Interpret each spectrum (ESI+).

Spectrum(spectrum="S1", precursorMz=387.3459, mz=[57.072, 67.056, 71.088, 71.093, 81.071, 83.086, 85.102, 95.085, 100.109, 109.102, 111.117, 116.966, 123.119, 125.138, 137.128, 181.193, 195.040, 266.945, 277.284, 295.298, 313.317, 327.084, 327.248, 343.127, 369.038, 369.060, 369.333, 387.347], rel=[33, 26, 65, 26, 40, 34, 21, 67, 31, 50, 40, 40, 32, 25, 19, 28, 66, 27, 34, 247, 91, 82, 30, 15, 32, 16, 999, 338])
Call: Tentative composition C23H47O4+. This scan alone may not settle the call. tR 4.8 min.

Spectrum(spectrum="S2", precursorMz=404.3720, mz=[57.073, 67.057, 71.087, 81.072, 83.088, 85.103, 95.087, 97.102, 109.103, 111.117, 123.118, 137.135, 277.289, 295.301, 313.311, 369.336, 387.346, 404.374], rel=[31, 10, 29, 24, 19, 27, 35, 22, 25, 12, 26, 15, 30, 219, 54, 999, 584, 107], assignment=["", "", "", "", "", "", "", "", "", "", "", "", "", "C20H39O+", "C20H41O2+", "C23H45O3+", "C23H47O4+", "C23H50NO4+ (precursor)"])
Call: Tentatively the lipid MG 20:0 (C23H46O4, [M+NH4]+). tR 4.8 min.

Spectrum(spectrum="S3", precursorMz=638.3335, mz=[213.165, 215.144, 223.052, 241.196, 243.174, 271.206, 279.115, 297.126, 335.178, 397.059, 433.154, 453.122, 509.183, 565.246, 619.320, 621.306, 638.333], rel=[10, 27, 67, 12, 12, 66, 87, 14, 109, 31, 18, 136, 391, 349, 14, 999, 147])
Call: Tentative composition C33H54NO7P2+. tR 4.8 min.

Spectrum(spectrum="S4", precursorMz=565.2446, mz=[57.073, 159.082, 175.017, 193.042, 195.036, 205.042, 213.163, 215.146, 223.052, 239.053, 241.065, 241.193, 243.174, 271.207, 279.115, 297.125, 335.177, 371.047, 397.059, 413.326, 431.338, 453.121, 509.185, 547.402, 565.248], rel=[9, 14, 8, 8, 8, 25, 8, 31, 188, 9, 26, 8, 10, 59, 105, 23, 59, 9, 48, 28, 29, 214, 742, 14, 999], assignment=["", "", "", "", "", "", "", "", "C11H12O3P+", "", "", "", "", "C19H27O+", "C15H20O3P+", "", "", "", "C17H19O7P2+", "", "", "C21H27O7P2+", "C25H35O7P2+", "", "C29H43O7P2+ (precursor)"])
Call: Tentative composition C29H43O7P2+. tR 4.8 min.

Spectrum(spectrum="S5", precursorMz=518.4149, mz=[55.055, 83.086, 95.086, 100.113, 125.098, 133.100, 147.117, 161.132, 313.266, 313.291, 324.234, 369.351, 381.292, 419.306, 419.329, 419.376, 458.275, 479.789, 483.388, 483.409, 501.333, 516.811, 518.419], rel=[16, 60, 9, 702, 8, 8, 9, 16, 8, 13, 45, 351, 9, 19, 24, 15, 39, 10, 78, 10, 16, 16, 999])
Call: Low-mass fragments fit 100.113 C6H14N+, 83.086 C6H11+. Formula candidates: C32H56NO4+ 0.21. tR 5.0 min.

Spectrum(spectrum="S6", precursorMz=780.5206, mz=[184.071, 207.995, 252.265, 264.268, 282.283, 490.487, 502.495, 504.523, 520.509, 538.515, 595.455, 598.747, 680.398, 682.558, 693.447, 700.573, 719.288, 720.251, 720.282, 721.468, 762.505], rel=[14, 12, 12, 208, 34, 15, 106, 25, 189, 13, 24, 11, 20, 999, 12, 299, 21, 25, 200, 19, 73], assignment=["", "", "", "C18H34N+", "", "", "C34H64NO+", "", "C34H66NO2+", "", "", "", "", "C40H76NO7+", "", "C40H78NO8+", "", "", "", "", ""])
Call: Tentatively CCCCCCCCCCCCCC=CC(O)C(COC1OC(CO)C(O)C(O)C1OS(=O)(=O)O)NC(=O)CCCCCCCCCCCCCCC or a related isomer (C40H77NO11S, [M+H]+). Likely class: Sphingolipids. tR 5.0 min.

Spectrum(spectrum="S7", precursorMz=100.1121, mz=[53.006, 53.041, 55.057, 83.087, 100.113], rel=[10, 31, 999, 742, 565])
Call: Ion formula C6H14N+; adduct and structure open. tR 5.1 min.

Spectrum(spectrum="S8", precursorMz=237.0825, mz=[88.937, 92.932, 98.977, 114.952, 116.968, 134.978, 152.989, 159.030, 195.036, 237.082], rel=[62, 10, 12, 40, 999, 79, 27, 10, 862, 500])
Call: Reads as calcium adduct ion (CaC8H21O3S+). tR 5.1 min.

Spectrum(spectrum="S9", precursorMz=313.1427, mz=[57.073, 59.063, 65.039, 91.055, 118.085, 119.091, 121.031, 149.023, 205.083, 239.073, 313.146], rel=[43, 81, 34, 789, 38, 39, 78, 999, 323, 22, 387], assignment=["", "", "", "C7H7+", "", "", "", "C8H5O3+", "", "", "C19H21O4+ (precursor)"])
Call: Likely Benzyl butyl phthalate, CCCCOC(=O)c1ccccc1C(=O)OCc1ccccc1 or a close isomer (C19H20O4, [M+H]+). Likely class: Benzene and substituted derivatives. tR 5.1 min.
Possible structures for C19H20O4 [M+H]+ (probability): 0.45 Benzyl butyl phthalate, CCCCOC(=O)c1ccccc1C(=O)OCc1ccccc1; 0.55 other

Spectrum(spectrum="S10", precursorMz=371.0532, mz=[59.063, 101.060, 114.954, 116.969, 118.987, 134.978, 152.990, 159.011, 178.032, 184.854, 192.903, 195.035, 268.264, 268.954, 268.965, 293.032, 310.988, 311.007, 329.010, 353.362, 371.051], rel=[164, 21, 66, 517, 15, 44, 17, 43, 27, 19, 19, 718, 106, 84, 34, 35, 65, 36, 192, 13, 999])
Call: Likely metal adduct ion. tR 5.1 min.

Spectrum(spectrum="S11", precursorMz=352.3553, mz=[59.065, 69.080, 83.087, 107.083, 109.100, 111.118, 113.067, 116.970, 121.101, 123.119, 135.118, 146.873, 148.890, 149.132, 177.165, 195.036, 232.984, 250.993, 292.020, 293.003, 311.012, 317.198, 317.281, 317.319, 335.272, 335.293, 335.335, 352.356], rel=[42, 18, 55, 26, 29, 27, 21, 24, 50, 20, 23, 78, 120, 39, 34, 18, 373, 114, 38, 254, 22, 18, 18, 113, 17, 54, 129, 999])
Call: Tentative composition C23H46NO+. This scan alone may not settle the call. tR 5.1 min.

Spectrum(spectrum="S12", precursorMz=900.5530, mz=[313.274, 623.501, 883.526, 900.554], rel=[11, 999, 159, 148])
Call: Ion C47H83NO13P+, likely [M+NH4]+ of C47H79O13P; structure open. Likely class: Glycerophospholipids. tR 5.1 min.

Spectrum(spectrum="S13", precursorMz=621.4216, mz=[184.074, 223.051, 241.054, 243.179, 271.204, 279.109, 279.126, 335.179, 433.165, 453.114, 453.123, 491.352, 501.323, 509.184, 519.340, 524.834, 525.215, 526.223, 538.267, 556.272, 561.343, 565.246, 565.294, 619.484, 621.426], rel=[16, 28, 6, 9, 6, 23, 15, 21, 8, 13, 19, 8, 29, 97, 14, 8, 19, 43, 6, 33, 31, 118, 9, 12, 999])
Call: Tentative composition C33H62N2NaO5S+. This ion alone may not settle the call. tR 5.1 min.

Spectrum(spectrum="S14", precursorMz=806.5407, mz=[184.075, 208.002, 250.255, 262.255, 264.270, 280.258, 528.514, 530.538, 546.524, 564.539, 603.539, 605.560, 621.476, 621.529, 647.509, 665.503, 701.504, 708.573, 726.497, 726.586, 788.511, 788.560, 806.540], rel=[49, 16, 22, 209, 12, 11, 131, 11, 261, 44, 51, 28, 12, 43, 15, 11, 15, 999, 15, 337, 32, 35, 879], assignment=["C12H10NO+", "", "", "C18H32N+", "", "", "", "", "C36H68NO2+", "C36H70NO3+", "", "", "", "", "", "", "", "C42H78NO7+", "", "C42H80NO8+", "", "", "C42H80NO11S+ (precursor)"])
Call: Tentatively the lipid SHexCer 36:2;O2 (C42H79NO11S, [M+H]+). tR 5.2 min.

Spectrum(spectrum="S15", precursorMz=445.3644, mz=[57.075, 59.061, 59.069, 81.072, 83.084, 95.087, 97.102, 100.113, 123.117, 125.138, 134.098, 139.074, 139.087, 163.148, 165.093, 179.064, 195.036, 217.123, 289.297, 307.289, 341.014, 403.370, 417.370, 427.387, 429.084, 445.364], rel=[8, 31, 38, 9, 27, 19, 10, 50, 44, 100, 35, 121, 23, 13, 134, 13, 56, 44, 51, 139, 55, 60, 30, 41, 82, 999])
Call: Precursor loses CO to 417.370. Low-mass fragments fit 123.117 C9H15+, 100.113 C6H14N+, 97.102 C7H13+, 83.084 C6H11+, 59.061 C2H7N2+. tR 5.2 min.

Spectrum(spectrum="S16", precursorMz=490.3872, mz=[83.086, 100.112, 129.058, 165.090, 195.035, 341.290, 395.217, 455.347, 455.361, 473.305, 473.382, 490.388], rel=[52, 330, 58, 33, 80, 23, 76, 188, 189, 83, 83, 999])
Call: Tentative composition C30H52NO4+. This scan alone may not settle the call. tR 5.2 min.

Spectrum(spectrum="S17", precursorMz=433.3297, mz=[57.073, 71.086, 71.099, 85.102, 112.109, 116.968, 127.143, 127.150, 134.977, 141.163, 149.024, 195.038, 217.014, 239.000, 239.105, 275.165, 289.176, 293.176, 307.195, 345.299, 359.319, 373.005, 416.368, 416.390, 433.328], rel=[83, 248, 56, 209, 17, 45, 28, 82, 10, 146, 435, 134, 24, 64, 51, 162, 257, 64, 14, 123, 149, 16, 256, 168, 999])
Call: Low-mass fragments fit 141.163 C10H21+, 85.102 C6H13+, 71.086 C5H11+. tR 5.2 min.

Spectrum(spectrum="S18", precursorMz=483.4870, mz=[59.062, 62.060, 83.086, 100.113, 133.097, 159.116, 195.034, 217.019, 240.154, 283.175, 284.177, 367.356, 384.384, 424.344, 425.334, 425.362, 442.301, 466.382, 483.487], rel=[30, 40, 46, 930, 11, 24, 70, 28, 22, 74, 89, 36, 999, 29, 133, 29, 20, 88, 963], assignment=["", "C2H8NO+", "C6H11+", "C6H14N+", "", "", "", "", "", "", "", "", "C24H50NO2+", "", "", "", "", "", "C30H63N2O2+ (precursor)"])
Call: Tentative composition C30H63N2O2+. tR 5.3 min.

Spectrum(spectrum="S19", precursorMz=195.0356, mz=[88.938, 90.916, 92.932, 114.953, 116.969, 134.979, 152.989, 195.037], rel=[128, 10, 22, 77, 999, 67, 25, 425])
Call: Likely inorganic or metal-containing ion. tR 5.3 min.

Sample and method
Organism or sample type: Mus musculus
Study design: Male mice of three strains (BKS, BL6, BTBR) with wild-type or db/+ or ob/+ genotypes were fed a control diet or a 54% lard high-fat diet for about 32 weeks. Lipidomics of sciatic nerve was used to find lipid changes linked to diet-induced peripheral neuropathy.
Sample: strain: BL6 (C57BL/6J); treatment: high-fat diet (54% kcal lard); material: sciatic nerve; time: 36 weeks of age; genotype: db/+ heterozygote; method: QTOF positive mode
Dataset: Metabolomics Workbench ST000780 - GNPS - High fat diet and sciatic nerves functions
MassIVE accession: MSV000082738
